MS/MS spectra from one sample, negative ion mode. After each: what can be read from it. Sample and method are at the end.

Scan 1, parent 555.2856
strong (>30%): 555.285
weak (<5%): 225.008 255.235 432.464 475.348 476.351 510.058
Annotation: C25H47O11S-; most likely C25H48O11S as [M-H]-. No structure assigned. Observed at 7.0 min.

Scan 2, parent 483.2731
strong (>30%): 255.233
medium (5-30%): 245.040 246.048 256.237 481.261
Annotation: A weak lead: LPG 16:0, C22H45O9P, [M-H]-. Confidence 0.51. Observed at 7.1 min.
Annotated peaks: 255.233 = C16H31O2-

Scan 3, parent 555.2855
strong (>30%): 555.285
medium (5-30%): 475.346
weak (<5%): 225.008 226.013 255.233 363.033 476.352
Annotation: C25H47O11S-; most likely C25H48O11S as [M-H]-. No structure assigned. Observed at 7.1 min.

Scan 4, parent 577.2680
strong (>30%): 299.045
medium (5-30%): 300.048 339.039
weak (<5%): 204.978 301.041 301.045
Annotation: A weak lead: SQMG 16:0, C25H48O11S, [M+Na-2H]-. Another ion of the same compound would help confirm this. Confidence 0.67. Observed at 7.1 min.
Annotated peaks: 339.039 = C11H15O10S-; 299.045 = C9H15O9S-

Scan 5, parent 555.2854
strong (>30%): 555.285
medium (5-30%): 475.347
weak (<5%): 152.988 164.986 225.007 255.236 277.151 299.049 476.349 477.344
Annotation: C25H47O11S-; most likely C25H48O11S as [M-H]-. No structure assigned. Observed at 7.1 min.

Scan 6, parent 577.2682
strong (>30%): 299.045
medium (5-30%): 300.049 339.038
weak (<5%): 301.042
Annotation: A weak lead: SQMG 16:0, C25H48O11S, [M+Na-2H]-. Another ion of the same compound would help confirm this. Confidence 0.67. Observed at 7.1 min.
Annotated peaks: 339.038 = C11H15O10S-; 299.045 = C9H15O9S-

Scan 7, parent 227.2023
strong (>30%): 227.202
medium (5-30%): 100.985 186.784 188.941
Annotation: Ion formula probably C14H27O2-. Observed at 8.0 min.

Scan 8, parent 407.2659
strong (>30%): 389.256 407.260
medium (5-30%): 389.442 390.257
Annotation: Ion formula probably C20H39O8-. A better scan would help confirm this. Confidence 0.80. Observed at 8.4 min.
Annotated peaks: 389.256 = C20H37O7- (loss of H2O)

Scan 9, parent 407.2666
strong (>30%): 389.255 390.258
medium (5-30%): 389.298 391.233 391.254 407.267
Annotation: Ion formula probably C20H39O8-. A better scan would help confirm this. Confidence 0.80. Observed at 8.4 min.
Annotated peaks: 407.267 = C20H39O8- precursor; 391.233 = C19H35O8- (loss of CH4); 389.255 = C20H37O7- (loss of H2O)

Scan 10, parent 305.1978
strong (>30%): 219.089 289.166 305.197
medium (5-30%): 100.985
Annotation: Ion formula probably C15H29O6-. A better scan would help confirm this. Observed at 8.5 min.

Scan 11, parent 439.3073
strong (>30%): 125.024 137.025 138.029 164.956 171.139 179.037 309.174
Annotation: Ion formula probably C25H43O6-. A better scan would help confirm this. Confidence 0.89. Observed at 8.5 min.
Annotated peaks: 171.139 = C10H19O2-; 137.025 = C7H5O3-; 125.024 = C6H5O3-

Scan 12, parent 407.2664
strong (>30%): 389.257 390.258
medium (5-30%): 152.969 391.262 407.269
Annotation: Ion formula probably C20H39O8-. A better scan would help confirm this. Observed at 8.5 min.

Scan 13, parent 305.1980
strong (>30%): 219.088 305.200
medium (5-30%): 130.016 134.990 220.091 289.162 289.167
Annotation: Ion formula probably C15H29O6-. A better scan would help confirm this. Confidence 0.79. Observed at 8.5 min.
Annotated peaks: 305.200 = C15H29O6- precursor; 289.167 = C14H25O6- (loss of CH4); 219.088 = C9H15O6- (loss of C6H14)

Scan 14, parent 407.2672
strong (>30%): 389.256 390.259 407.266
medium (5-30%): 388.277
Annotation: Ion formula probably C20H39O8-. A better scan would help confirm this. Confidence 0.79. Observed at 8.6 min.
Annotated peaks: 407.266 = C20H39O8- precursor; 389.256 = C20H37O7- (loss of H2O)

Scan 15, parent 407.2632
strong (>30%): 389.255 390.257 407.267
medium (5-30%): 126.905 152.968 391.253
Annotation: Ion formula probably C24H39O3S-. A better scan would help confirm this. Observed at 8.6 min.

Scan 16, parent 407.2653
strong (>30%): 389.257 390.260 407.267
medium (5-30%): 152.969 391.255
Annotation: Ion formula probably C20H39O8-. A better scan would help confirm this. Observed at 8.6 min.

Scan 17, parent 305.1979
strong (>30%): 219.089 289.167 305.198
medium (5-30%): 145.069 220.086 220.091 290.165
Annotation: Ion formula probably C15H29O6-. A better scan would help confirm this. Observed at 8.7 min.

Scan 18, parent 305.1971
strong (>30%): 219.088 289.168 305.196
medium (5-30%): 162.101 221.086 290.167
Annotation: Ion formula probably C15H29O6-. A better scan would help confirm this. Observed at 8.7 min.

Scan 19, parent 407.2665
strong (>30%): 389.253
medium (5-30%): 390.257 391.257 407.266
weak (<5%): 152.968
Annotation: Ion formula probably C20H39O8-. A better scan would help confirm this. Confidence 0.79. Observed at 8.7 min.
Annotated peaks: 407.266 = C20H39O8- precursor; 389.253 = C20H37O7- (loss of H2O); 152.968 = C2HO8-

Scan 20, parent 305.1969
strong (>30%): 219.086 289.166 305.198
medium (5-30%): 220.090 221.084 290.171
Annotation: Ion formula probably C15H29O6-. A better scan would help confirm this. Observed at 8.7 min.

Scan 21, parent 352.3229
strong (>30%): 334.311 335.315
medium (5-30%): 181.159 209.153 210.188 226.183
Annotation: C22H42NO2-; most likely C22H43NO2 as [M-H]-. No structure assigned. Observed at 8.7 min.

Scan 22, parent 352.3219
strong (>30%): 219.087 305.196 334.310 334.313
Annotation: Ion formula C22H42NO2-; adduct and structure open. A better scan would help confirm this. Observed at 8.8 min.

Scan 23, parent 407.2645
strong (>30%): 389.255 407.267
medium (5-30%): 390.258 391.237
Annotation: Ion formula probably C20H39O8-. A better scan would help confirm this. Confidence 0.82. Observed at 8.8 min.
Annotated peaks: 407.267 = C20H39O8- precursor; 389.255 = C20H37O7- (loss of H2O)

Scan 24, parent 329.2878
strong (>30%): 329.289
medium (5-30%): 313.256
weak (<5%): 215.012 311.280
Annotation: Ion formula probably C20H41OS-. A better scan would help confirm this. Observed at 8.8 min.

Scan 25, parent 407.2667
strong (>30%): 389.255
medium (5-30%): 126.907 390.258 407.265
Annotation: Ion formula probably C20H39O8-. A better scan would help confirm this. Confidence 0.79. Observed at 8.8 min.
Annotated peaks: 407.265 = C20H39O8- precursor; 389.255 = C20H37O7- (loss of H2O)

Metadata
Sample origin: Asparagopsis taxiformis
Mass spectrometer: Bruker timsTOF
This injection: time: Summer; material: gametophyte thalli; sampling year: 2022; temp: 29; fractiontype: I'
Title: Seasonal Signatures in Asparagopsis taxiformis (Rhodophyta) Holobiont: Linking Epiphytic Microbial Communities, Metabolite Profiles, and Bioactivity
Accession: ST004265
